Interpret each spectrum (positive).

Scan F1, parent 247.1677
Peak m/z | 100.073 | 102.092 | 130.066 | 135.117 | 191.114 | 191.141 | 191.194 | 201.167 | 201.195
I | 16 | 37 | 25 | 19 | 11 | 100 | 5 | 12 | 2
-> By mass alone: 135.117 C10H15+, 102.092 C5H12NO+. No formula scored well. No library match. It comes off at 1.9 min.

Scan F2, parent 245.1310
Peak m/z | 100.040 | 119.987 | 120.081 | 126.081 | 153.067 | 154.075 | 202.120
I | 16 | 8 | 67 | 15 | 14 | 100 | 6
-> Ion formula C14H17N2O2+; adduct and structure open. This scan alone may not settle the call. Some main peaks are unassigned, so the spectrum may be mixed. It comes off at 2.0 min.

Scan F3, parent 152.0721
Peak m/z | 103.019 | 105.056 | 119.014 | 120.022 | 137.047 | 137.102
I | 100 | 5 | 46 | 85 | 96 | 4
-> Best ion formula, uncertain: C8H10NO2+. This scan alone may not settle the call. It comes off at 2.1 min.

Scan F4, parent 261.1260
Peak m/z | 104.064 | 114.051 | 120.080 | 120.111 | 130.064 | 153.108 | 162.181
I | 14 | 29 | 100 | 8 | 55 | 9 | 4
label | - | - | C8H10N+ | - | C9H8N+ | - | -
-> C14H17N2O3+; most likely C14H16N2O3 as [M+H]+. No structure assigned. This scan alone may not settle the call. It comes off at 1.8 min.
Ranked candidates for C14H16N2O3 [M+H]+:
9% cyclo(Phe-4-Hyp), O=C1C(Cc2ccccc2)N=C(O)C2CC(O)CN12
4% cyclo(-L-Phe-D-6-Hyp), O=C1C(Cc2ccccc2)N=C(O)C2(O)CCCN12
87% something else

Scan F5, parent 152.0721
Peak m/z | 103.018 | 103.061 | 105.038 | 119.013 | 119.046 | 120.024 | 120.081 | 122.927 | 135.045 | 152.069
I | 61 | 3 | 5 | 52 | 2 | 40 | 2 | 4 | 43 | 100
label | - | - | - | - | - | - | - | - | C8H7O2+ | precursor
-> Best ion formula, uncertain: C8H10NO2+. This scan alone may not settle the call. It comes off at 2.1 min.

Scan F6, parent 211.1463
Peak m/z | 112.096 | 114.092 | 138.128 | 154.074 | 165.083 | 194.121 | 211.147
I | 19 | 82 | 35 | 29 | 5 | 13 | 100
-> By mass alone: 138.128 C9H16N+, 114.092 C6H12NO+. No formula scored well. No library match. It comes off at 1.8 min.

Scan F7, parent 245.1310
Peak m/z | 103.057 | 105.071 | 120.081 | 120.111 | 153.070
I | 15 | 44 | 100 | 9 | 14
label | - | - | C8H10N+ | - | C12H9+
-> C14H17N2O2+; most likely C14H16N2O2 as [M+H]+. No structure assigned. It comes off at 2.0 min.
Ranked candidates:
6% cyclo(L-Phe-D-Pro), O=C1NC(Cc2ccccc2)C(=O)N2CCCC12 as [M+H]+
4% Prolylyphenylalanine, O=C(O)C(Cc1ccccc1)NC(=O)C1CCCN1 as [M+H-H2O]+
90% something else

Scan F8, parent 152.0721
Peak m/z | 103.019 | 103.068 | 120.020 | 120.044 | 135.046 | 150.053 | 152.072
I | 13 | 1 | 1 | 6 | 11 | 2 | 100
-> Mass differences fit NH3 to 135.046, CH4O to 120.044. No formula scored well. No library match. It comes off at 2.1 min.

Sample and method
Organism or sample type: Salinispora mooreana
Instrument: 6520 Quadrupole Time-of-Flight LC/MS
Study design: Twenty-one Salinispora strains were grown in A1 medium in triplicate and extracted with ethyl acetate after 7 and 12 days of culture. The study profiles chemical diversity (chemotyping) across species and strains, with medium blanks as controls.
Setting: isolation site: Palau
Strain: CNS_237
Time: day 12
Medium: A1 medium
Extract: ethyl acetate
Data set: Salinispora chemotyping project
